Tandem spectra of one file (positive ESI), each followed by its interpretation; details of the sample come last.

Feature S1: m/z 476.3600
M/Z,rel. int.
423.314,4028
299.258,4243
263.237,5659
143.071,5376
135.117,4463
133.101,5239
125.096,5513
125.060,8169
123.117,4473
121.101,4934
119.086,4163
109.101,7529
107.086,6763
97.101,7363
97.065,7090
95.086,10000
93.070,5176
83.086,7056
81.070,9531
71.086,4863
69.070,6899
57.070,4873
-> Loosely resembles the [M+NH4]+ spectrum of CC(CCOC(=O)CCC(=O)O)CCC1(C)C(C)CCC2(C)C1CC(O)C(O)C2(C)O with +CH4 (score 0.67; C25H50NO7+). Formula candidates: C25H50NO7+, score 0.11. Fragments with one fitting formula: 143.071 C7H11O3+, 135.117 C10H15+, 125.060 C7H9O2+, 123.117 C9H15+, 119.086 C9H11+, 109.101 C8H13+, 107.086 C8H11+, 97.101 C7H13+, 97.065 C6H9O+, 95.086 C7H11+, 93.070 C7H9+, 83.086 C6H11+, 81.070 C6H9+, 71.086 C5H11+, 69.070 C5H9+, 57.070 C4H9+. RT 307 s.

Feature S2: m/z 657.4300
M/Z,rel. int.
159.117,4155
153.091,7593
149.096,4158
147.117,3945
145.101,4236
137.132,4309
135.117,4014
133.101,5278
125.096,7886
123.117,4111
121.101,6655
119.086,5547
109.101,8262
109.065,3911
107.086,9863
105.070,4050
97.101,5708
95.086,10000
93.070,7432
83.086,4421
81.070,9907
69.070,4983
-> Formula candidates: C46H57O3+, score 0.21. Fragments with one fitting formula: 159.117 C12H15+, 149.096 C10H13O+, 147.117 C11H15+, 145.101 C11H13+, 137.132 C10H17+, 135.117 C10H15+, 123.117 C9H15+, 119.086 C9H11+, 109.101 C8H13+, 109.065 C7H9O+, 107.086 C8H11+, 105.070 C8H9+, 97.101 C7H13+, 95.086 C7H11+, 93.070 C7H9+, 83.086 C6H11+, 81.070 C6H9+, 69.070 C5H9+. RT 315 s.

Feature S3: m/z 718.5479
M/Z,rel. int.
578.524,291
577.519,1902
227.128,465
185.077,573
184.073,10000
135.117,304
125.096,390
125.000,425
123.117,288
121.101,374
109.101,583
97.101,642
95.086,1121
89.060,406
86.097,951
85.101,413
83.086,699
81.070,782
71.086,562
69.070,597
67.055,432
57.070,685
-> Fragments with one fitting formula: 109.101 C8H13+, 97.101 C7H13+, 95.086 C7H11+, 86.097 C5H12N+, 83.086 C6H11+, 81.070 C6H9+, 71.086 C5H11+, 69.070 C5H9+, 57.070 C4H9+. RT 317 s.

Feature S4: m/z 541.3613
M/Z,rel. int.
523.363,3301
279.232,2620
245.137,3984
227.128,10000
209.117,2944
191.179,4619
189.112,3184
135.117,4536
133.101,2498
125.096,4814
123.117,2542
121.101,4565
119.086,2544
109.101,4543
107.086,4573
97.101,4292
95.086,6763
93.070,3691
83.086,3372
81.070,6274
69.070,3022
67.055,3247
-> Fragments with one fitting formula: 135.117 C10H15+, 123.117 C9H15+, 119.086 C9H11+, 109.101 C8H13+, 107.086 C8H11+, 97.101 C7H13+, 95.086 C7H11+, 93.070 C7H9+, 83.086 C6H11+, 81.070 C6H9+, 69.070 C5H9+, 67.055 C5H7+. RT 329 s.

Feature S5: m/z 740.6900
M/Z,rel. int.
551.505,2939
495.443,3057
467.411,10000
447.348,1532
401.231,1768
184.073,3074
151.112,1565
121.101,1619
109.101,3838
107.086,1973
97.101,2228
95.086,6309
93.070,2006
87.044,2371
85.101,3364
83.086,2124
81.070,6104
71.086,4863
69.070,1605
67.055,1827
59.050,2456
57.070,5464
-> Formula candidates: C49H90NO3+, score 0.67. The first would be C49H86O3 as [M+NH4]+. Assuming C49H90NO3+: fragment formulas: 151.112 C10H15O+, 109.101 C8H13+, 107.086 C8H11+, 97.101 C7H13+, 95.086 C7H11+, 93.070 C7H9+, 87.044 C4H7O2+, 85.101 C6H13+, 83.086 C6H11+, 81.070 C6H9+, 71.086 C5H11+, 69.070 C5H9+, 67.055 C5H7+, 59.050 C3H7O+, 57.070 C4H9+. RT 388 s.

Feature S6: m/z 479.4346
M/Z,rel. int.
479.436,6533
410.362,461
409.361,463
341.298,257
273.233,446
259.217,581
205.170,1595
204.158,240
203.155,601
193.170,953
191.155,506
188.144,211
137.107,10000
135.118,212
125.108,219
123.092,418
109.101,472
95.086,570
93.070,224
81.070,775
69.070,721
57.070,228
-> Formula candidates: C33H55N2+, score 0.14. Fragments with one fitting formula: 137.107 C8H13N2+, 95.086 C7H11+, 81.070 C6H9+, 69.070 C5H9+. RT 401 s.

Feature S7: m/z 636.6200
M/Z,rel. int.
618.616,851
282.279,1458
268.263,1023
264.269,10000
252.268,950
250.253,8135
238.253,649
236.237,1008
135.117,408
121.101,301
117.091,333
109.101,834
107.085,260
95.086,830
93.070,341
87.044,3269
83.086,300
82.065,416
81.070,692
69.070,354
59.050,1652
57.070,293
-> Fragments with one fitting formula: 109.101 C8H13+, 95.086 C7H11+, 87.044 C4H7O2+, 81.070 C6H9+, 59.050 C3H7O+. RT 417 s.

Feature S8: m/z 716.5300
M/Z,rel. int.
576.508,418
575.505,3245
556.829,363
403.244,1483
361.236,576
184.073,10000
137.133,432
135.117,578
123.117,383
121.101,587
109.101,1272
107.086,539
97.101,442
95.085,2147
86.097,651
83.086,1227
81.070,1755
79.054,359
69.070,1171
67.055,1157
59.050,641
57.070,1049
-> Fragments with one fitting formula: 135.117 C10H15+, 109.101 C8H13+, 107.086 C8H11+, 95.085 C7H11+, 86.097 C5H12N+, 83.086 C6H11+, 81.070 C6H9+, 69.070 C5H9+, 67.055 C5H7+, 59.050 C3H7O+, 57.070 C4H9+. RT 425 s.

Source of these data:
Sample origin: Homo sapiens
MS platform: Q Exactive
Study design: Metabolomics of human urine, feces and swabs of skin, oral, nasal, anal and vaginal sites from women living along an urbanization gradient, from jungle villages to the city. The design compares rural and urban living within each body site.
Run details: clinical group: healthy; extract: ethanol-water (9:1); material: oral cavity; method: C18 positive ESI, Q Exactive
Project: Amerindians UrbanizationGradient
Accession: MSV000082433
